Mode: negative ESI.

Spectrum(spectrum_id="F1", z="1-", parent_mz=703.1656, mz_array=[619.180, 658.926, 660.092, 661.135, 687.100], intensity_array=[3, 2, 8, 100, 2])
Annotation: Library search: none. Formula candidates: C28H35N2O17S-, score 0.33. Observed at 64.6 min. CE 35.

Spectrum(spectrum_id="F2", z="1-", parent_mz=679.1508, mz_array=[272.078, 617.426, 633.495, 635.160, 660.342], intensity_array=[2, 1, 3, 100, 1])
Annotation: Best ion formula, uncertain: C30H31O18-. (p = 0.82). Observed at 64.7 min. CE 35.

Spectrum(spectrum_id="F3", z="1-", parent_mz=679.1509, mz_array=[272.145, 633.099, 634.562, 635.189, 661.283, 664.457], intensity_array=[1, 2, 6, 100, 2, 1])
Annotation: Best ion formula, uncertain: C30H31O18-. This scan alone may not settle the call. Some main peaks are unassigned, so the spectrum may be mixed. Observed at 64.8 min. CE 35.

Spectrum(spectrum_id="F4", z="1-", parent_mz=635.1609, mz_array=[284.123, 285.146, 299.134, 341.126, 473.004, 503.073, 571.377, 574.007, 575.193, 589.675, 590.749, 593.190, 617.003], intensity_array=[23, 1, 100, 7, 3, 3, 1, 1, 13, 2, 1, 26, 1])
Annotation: Best ion formula, uncertain: C29H31O16-. This scan alone may not settle the call. Observed at 64.9 min. CE 35.

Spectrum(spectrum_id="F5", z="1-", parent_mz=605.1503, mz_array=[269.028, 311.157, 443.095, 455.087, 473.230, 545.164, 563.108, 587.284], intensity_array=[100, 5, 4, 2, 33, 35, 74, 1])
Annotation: Best ion formula, uncertain: C28H29O15-. This scan alone may not settle the call. Observed at 64.9 min. CE 35.

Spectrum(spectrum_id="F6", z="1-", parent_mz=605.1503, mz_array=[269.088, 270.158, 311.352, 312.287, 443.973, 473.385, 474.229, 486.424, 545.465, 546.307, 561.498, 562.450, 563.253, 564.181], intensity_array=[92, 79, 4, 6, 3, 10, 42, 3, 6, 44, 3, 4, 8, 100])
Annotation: Best ion formula, uncertain: C28H29O15-. This scan alone may not settle the call. Some main peaks are unassigned, so the spectrum may be mixed. Observed at 64.9 min. CE 35.

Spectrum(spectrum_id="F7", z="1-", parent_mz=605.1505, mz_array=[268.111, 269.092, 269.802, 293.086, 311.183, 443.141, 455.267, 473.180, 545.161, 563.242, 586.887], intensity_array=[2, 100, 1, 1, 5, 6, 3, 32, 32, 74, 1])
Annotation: Best ion formula, uncertain: C28H29O15-. This scan alone may not settle the call. Some main peaks are unassigned, so the spectrum may be mixed. Observed at 65.0 min. CE 35.

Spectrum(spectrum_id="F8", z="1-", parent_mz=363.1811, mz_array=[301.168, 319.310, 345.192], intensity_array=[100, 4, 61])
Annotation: Composition C20H27O6-; not identified further. Observed at 65.0 min. CE 35.

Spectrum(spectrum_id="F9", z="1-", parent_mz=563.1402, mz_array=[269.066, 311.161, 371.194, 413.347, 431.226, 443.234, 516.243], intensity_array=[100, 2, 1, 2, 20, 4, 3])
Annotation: [M-H]- of C26H28O14; a weak lead is Apiin, O=c1cc(-c2ccc(O)cc2)oc2cc(OC3OC(CO)C(O)C(O)C3OC3OCC(O)(CO)C3O)cc(O)c12 or something close to it. This scan alone may not settle the call. (p = 0.57). Observed at 65.0 min. CE 35.
Chance of each structure for C26H28O14 [M-H]-: Apiin, O=c1cc(-c2ccc(O)cc2)oc2cc(OC3OC(CO)C(O)C(O)C3OC3OCC(O)(CO)C3O)cc(O)c12 (0.16) | something else (0.84)

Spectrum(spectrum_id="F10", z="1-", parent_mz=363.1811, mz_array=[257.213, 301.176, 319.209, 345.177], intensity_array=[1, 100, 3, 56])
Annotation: Composition C20H27O6-; not identified further. Some main peaks are unassigned, so the spectrum may be mixed. Observed at 65.0 min. CE 35.

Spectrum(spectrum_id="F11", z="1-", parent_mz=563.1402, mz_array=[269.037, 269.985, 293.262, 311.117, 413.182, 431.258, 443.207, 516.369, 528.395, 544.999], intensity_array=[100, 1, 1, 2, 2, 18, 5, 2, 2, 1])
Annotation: Composition C26H27O14-; not identified further. This scan alone may not settle the call. Some main peaks are unassigned, so the spectrum may be mixed. Observed at 65.1 min. CE 35.

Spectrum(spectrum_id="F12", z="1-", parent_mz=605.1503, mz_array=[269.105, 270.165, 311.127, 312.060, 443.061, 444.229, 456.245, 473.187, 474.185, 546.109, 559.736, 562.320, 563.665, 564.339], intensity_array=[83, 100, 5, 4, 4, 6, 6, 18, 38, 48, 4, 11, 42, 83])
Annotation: Best ion formula, uncertain: C28H29O15-. This scan alone may not settle the call. Some main peaks are unassigned, so the spectrum may be mixed. Observed at 65.3 min. CE 35.

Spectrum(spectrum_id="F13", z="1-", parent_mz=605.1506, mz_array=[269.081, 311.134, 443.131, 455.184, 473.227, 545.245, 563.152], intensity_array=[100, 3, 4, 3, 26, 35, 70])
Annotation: Best ion formula, uncertain: C28H29O15-. This scan alone may not settle the call. Some main peaks are unassigned, so the spectrum may be mixed. Observed at 65.3 min. CE 35.

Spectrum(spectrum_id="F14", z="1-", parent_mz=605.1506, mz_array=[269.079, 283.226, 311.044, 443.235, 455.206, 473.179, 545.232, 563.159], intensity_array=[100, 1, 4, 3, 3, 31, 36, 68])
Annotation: Best ion formula, uncertain: C28H29O15-. This scan alone may not settle the call. Some main peaks are unassigned, so the spectrum may be mixed. Observed at 65.4 min. CE 35.

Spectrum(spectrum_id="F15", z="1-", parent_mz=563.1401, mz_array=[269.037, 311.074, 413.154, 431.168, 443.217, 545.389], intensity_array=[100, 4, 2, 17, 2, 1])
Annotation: Best ion formula, uncertain: C26H27O14-. This ion alone may not settle the call. Observed at 65.7 min. CE 35.

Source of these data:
Listed for the study as a whole: Petroselinum crispum, blank sample
MS platform: LTQ-FT (Thermo Fisher Scientific)
Run details: tissue: shoot; cultivar: Paramount; organism: Petroselinum crispum
Project: LC-MS analysis of parsley
Accession: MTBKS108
